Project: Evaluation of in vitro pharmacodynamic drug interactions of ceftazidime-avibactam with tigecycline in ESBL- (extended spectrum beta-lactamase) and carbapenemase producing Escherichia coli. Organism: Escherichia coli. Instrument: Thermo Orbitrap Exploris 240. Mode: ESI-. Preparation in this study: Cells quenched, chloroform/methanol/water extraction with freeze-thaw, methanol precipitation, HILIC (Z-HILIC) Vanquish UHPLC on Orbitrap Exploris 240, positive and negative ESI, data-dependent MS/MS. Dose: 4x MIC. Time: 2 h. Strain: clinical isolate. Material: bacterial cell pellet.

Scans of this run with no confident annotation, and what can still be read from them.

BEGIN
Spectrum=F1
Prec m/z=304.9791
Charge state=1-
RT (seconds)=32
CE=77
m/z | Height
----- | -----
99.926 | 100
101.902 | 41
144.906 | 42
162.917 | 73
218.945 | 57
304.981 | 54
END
Likely inorganic or metal-containing ion.

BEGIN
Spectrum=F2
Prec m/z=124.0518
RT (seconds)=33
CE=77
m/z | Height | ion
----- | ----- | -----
41.015 | 100 | 
70.076 | 19 | 
82.041 | 53 | C3H4N3- (C2H2O lost)
124.051 | 25 | C5H6N3O- (precursor)
END
C5H6N3O-; most likely C5H7N3O as [M-H]-. No structure assigned. The spectrum may be mixed.

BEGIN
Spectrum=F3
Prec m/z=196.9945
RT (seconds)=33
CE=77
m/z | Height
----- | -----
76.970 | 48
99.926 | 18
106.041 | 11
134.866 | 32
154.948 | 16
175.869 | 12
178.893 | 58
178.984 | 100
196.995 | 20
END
Likely inorganic or metal-containing ion.

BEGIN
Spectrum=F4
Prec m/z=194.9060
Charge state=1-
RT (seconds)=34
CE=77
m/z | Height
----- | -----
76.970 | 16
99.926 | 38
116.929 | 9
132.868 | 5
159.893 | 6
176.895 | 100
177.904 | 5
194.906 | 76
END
Likely inorganic or metal-containing ion.

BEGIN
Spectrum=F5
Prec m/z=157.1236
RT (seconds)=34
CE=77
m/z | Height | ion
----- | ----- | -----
44.905 | 12 | 
59.014 | 86 | C2H3O2- (C7H14 lost)
89.015 | 14 | 
102.975 | 12 | 
130.041 | 34 | 
157.124 | 100 | C9H17O2- (precursor)
END
C9H17O2-; most likely C9H18O2 as [M-H]-. No structure assigned. The spectrum may be mixed.
Chance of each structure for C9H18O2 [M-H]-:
0.28 Heptyl acetate, CCCCCCCOC(C)=O
0.72 none of these

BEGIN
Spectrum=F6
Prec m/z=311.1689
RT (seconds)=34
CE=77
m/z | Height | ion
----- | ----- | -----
56.028 | 6 | 
79.958 | 23 | 
183.013 | 27 | C8H7O3S-
274.883 | 10 | 
311.168 | 100 | C17H27O3S- (precursor)
END
[M-H]- of C17H28O3S; probably C11-LAS, CCCCCCC(CCCC)c1ccc(S(=O)(=O)O)cc1 or a near isomer. Class: Benzene and substituted derivatives.
Chance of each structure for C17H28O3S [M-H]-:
0.09 C11-LAS, CCCCCCC(CCCC)c1ccc(S(=O)(=O)O)cc1
0.05 4-undecylbenzenesulfonic acid, CCCCCCCCCCCc1ccc(S(=O)(=O)O)cc1
0.05 4-undecan-3-ylbenzenesulfonic acid, CCCCCCCCC(CC)c1ccc(S(=O)(=O)O)cc1
0.81 none of these

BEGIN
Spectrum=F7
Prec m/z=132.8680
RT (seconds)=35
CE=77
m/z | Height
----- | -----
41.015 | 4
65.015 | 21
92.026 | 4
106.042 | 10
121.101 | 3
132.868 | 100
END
Not annotated.

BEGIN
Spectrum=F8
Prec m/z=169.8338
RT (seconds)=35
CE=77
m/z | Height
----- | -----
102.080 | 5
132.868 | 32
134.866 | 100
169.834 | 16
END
Likely inorganic or metal-containing ion. A better scan would help confirm this.

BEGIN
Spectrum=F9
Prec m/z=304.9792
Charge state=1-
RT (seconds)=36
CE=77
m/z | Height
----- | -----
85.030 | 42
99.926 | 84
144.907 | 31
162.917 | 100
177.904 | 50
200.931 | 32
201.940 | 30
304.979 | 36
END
Likely inorganic or metal-containing ion.

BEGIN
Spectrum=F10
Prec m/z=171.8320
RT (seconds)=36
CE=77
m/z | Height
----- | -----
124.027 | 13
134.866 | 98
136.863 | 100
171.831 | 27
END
Likely inorganic or metal-containing ion. A better scan would help confirm this.

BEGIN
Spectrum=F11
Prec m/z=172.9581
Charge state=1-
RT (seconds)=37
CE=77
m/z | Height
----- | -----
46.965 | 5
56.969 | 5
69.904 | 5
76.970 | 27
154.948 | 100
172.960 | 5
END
Likely inorganic or metal-containing ion.

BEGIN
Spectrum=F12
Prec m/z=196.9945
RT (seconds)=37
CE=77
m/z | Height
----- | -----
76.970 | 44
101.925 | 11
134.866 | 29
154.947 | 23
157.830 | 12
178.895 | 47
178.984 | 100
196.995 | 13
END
Likely inorganic or metal-containing ion. The spectrum may be mixed.

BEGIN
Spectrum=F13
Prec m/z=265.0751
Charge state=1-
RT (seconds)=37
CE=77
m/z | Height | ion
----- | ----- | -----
59.014 | 100 | C2H3O2-
79.957 | 16 | 
93.886 | 6 | 
96.960 | 43 | HO4S-
END
Best ion formula, uncertain: C10H17O6S-. A better scan would help confirm this.

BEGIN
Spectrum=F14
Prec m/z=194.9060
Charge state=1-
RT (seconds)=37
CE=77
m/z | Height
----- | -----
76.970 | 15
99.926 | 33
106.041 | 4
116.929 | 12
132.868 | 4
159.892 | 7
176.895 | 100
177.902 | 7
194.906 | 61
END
Likely inorganic or metal-containing ion.

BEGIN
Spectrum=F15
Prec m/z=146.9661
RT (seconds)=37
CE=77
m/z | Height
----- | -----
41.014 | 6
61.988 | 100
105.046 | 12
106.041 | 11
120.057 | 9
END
No annotation.
